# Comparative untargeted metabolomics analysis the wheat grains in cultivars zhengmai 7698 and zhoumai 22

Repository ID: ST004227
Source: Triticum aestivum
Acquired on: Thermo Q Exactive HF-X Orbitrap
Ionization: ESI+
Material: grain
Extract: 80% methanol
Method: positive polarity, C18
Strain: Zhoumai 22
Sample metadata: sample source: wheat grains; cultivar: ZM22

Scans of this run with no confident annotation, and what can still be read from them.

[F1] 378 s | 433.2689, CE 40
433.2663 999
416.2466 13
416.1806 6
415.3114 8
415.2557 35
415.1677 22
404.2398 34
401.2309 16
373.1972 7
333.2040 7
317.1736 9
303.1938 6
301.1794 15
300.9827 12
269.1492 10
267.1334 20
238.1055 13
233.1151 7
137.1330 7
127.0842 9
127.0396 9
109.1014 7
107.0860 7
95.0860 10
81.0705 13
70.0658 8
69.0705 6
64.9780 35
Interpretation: By mass alone: 137.1330 C10H17+, 127.0396 C6H7O3+, 109.1014 C8H13+, 107.0860 C8H11+, 95.0860 C7H11+, 81.0705 C6H9+, 70.0658 C4H8N+, 69.0705 C5H9+. Often a marker: 70.0658 (proline immonium); isomers are possible. The spectrum may be mixed.

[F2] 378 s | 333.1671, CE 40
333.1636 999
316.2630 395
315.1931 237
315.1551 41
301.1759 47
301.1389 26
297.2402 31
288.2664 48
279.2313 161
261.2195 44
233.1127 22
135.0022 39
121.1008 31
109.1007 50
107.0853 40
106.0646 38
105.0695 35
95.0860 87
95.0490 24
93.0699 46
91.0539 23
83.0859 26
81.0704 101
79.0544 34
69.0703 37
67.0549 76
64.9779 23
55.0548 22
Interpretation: Likely formula C17H26O5 ([M+Na]+, ion C17H26NaO5+). The spectrum may be mixed.

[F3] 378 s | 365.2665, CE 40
365.2679 999 precursor
348.2894 33
347.1810 44
333.2055 161
303.1933 42
300.9487 32
291.1945 44 C16H28NaO3+
273.1844 62
203.0525 81
185.0430 35
145.1020 28 C11H13+
121.1016 28 C9H13+
119.0857 43 C9H11+
113.0599 43 C6H9O2+
109.1015 31 C8H13+
109.0650 112 C7H9O+
107.0858 32 C8H11+
107.0492 29 C7H7O+
105.0704 29 C8H9+
95.0859 49 C7H11+
95.0494 55 C6H7O+
93.0702 47 C7H9+
91.0546 39 C7H7+
81.0704 68 C6H9+
79.0549 40 C6H7+
72.0815 94
67.0550 60 C5H7+
55.0550 41 C4H7+
Interpretation: Best ion formula, uncertain: C20H38NaO4+. May be an in-source fragment. Estimated probability 0.88. The spectrum may be mixed.
